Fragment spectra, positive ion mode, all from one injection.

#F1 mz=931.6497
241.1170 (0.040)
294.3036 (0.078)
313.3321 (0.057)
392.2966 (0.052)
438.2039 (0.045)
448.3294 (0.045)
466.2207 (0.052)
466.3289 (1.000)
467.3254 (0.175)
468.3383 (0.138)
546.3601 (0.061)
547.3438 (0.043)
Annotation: Tentative composition C53H92N2O9P+. A better scan would help confirm this. Confidence 0.72. Elutes at 7.4 min.
Fragment ions: 241.1170 C11H17N2O4+; 392.2966 C20H42NO6+

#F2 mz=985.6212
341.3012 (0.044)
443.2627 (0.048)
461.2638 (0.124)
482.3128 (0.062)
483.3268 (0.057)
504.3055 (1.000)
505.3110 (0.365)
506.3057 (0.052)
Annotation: Tentative composition C46H96N2NaO14P2+. Confidence 0.78. Elutes at 7.2 min.
Fragment ions: 341.3012 C21H41O3+

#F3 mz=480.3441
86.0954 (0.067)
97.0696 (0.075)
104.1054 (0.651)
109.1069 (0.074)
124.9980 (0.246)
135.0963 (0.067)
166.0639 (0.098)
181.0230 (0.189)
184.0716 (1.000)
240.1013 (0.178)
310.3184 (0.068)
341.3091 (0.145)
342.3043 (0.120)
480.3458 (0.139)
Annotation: Ion formula C24H51NO6P+; adduct and structure open. A better scan would help confirm this. Elutes at 7.1 min.

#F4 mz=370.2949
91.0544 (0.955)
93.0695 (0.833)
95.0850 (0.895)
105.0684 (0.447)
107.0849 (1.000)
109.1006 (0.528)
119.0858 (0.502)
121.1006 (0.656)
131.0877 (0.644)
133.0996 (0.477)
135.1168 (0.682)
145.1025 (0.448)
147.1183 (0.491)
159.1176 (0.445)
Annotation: A weak lead: MG 18:3, C21H36O4, [M+NH4]+. Confidence 0.52. Elutes at 7.3 min.
Fragment ions: 91.0544 C7H7+; 93.0695 C7H9+; 95.0850 C7H11+; 105.0684 C8H9+; 107.0849 C8H11+; 109.1006 C8H13+; 119.0858 C9H11+; 121.1006 C9H13+; 133.0996 C10H13+; 135.1168 C10H15+

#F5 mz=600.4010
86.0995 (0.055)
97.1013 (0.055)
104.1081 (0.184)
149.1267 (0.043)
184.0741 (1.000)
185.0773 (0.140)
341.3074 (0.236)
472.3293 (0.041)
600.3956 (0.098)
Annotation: A weak lead: LPC 24:4, C32H58NO7P, [M+H]+. Confidence 0.61. Elutes at 7.5 min.
Fragment ions: 97.1013 C7H13+; 184.0741 C12H10NO+; 341.3074 C24H39N+•; 600.3956 precursor

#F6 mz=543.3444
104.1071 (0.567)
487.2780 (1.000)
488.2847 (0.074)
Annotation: Losses from the precursor: C4H8 to 487.2780. Small ions: 104.1071 C5H14NO+. Possible markers: 104.1071 (choline). Elutes at 7.4 min.

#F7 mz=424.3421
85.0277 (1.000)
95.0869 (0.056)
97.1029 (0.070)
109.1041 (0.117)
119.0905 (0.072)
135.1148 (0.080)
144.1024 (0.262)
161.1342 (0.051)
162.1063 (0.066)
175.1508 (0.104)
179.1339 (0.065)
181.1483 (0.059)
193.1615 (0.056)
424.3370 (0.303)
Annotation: Ion formula C25H46NO4+; adduct and structure open. Likely class: Fatty Acyls. A better scan would help confirm this. Confidence 0.98. Elutes at 7.2 min.
Fragment ions: 85.0277 C4H5O2+; 144.1024 C7H14NO2+; 424.3370 precursor

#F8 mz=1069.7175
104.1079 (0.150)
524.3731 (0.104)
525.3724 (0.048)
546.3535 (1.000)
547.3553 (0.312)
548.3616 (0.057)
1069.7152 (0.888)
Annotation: Tentative composition C52H108N2NaO14P2+. This ion alone may not settle the call. Much of the strong signal is not assigned to this ion. Elutes at 7.4 min.

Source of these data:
Organism or sample type: Mus musculus
Instrument: maXis
Study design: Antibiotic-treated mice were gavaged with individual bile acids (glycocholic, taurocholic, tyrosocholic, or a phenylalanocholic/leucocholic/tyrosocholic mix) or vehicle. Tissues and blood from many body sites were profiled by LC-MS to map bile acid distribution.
This injection: background: antibiotic treated (ampicillin, vancomycin, neomycin, metronidazole); material: stomach; extract: methanol-water (7:3); treatment: gavage of Glycocholic acid; health: healthy; method: C18 reverse phase, ESI positive, maXis Impact HD
Study: Antibiotic Mice All Tissue
Tags: Antibiotics, Bile Acids, Mice tissue
Repository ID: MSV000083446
